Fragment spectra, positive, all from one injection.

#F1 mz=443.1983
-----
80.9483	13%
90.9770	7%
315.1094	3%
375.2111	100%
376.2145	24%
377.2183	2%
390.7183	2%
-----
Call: Formula candidates: C24H31N2O4S+ (52% of fragment height). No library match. RT 4.1 min.

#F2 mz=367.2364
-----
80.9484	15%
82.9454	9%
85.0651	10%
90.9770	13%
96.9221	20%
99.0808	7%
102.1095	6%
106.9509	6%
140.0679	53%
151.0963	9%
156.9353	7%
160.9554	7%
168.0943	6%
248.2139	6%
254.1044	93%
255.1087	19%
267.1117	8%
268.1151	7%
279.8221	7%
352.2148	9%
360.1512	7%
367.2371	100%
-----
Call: Low-mass fragments fit 99.0808 C6H11O+, 85.0651 C5H9O+. Formula: undetermined. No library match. RT 4.2 min.

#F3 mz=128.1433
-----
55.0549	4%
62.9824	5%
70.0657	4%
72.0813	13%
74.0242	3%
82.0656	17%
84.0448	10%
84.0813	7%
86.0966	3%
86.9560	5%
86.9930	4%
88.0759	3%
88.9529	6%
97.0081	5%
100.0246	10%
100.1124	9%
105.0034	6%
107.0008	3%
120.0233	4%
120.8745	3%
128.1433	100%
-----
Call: Likely formula C8H17N ([M+H]+, ion C8H18N+). RT 4.2 min.

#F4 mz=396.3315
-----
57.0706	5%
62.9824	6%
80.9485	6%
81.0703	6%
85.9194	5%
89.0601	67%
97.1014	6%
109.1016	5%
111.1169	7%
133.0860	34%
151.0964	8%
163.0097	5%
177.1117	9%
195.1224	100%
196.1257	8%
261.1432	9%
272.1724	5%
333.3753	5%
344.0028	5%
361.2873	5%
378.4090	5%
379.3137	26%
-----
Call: Likely formula C20H42O6 ([M+NH4]+, ion C20H46NO6+). Confidence 0.89. RT 4.3 min.
Peaks:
  57.0706 = C4H9+
  81.0703 = C6H9+
  89.0601 = C4H9O2+
  97.1014 = C7H13+
  109.1016 = C8H13+
  111.1169 = C8H15+
  133.0860 = C6H13O3+
  151.0964 = C6H15O4+
  177.1117 = C8H17O4+
  195.1224 = C8H19O5+
Chance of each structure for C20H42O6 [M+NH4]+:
  OCCCCCCCCCCCCOCCOCCOCCOCCO: 0.11
  CCCCCCCCCCCC(O)OCCOCCOCCOCCO (in silico): 0.03
  something else: 0.86

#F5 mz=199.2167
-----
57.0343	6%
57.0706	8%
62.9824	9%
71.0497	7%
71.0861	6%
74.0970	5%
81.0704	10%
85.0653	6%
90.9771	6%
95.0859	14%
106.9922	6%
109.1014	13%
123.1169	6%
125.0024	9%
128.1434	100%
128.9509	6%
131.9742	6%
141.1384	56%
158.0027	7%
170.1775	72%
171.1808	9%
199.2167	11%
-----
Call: Formula candidates: C12H27N2+ (53% of fragment height). Top candidate: [M+H]+ of C12H26N2. Assuming C12H27N2+: fragment formulas: 141.1384 C8H17N2+, 128.1434 C8H18N+, 109.1014 C8H13+, 95.0859 C7H11+, 81.0704 C6H9+, 74.0970 C4H12N+, 71.0861 C5H11+, 57.0706 C4H9+. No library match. RT 4.5 min.

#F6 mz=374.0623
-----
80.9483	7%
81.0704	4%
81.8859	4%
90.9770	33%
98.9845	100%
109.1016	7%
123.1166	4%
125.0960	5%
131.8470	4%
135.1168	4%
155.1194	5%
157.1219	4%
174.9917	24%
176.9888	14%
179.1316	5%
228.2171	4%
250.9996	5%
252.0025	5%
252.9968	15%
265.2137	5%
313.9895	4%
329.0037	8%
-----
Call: Likely inorganic or metal-containing ion. Confidence 0.80. RT 4.6 min.

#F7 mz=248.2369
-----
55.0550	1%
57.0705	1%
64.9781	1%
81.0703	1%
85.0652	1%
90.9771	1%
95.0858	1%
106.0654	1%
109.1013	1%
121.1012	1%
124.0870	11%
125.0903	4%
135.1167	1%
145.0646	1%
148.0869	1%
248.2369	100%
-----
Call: Composition C17H30N+; not identified further. A better scan would help confirm this. RT 4.7 min.

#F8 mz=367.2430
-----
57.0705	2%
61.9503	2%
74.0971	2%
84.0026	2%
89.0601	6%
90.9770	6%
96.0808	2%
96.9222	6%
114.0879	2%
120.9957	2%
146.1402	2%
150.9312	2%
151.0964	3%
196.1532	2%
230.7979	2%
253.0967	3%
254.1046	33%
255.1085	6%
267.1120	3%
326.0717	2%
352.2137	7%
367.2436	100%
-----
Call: Low-mass fragments fit 146.1402 C5H16N5+, 96.0808 C6H10N+, 89.0601 C4H9O2+, 74.0971 C4H12N+, 57.0705 C4H9+. Often a marker: 89.0601 (polyethylene glycol unit); isomers are possible. Formula: undetermined. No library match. RT 4.7 min.

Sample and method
Acquired on: Q Exactive
Sample: run type: blank
Data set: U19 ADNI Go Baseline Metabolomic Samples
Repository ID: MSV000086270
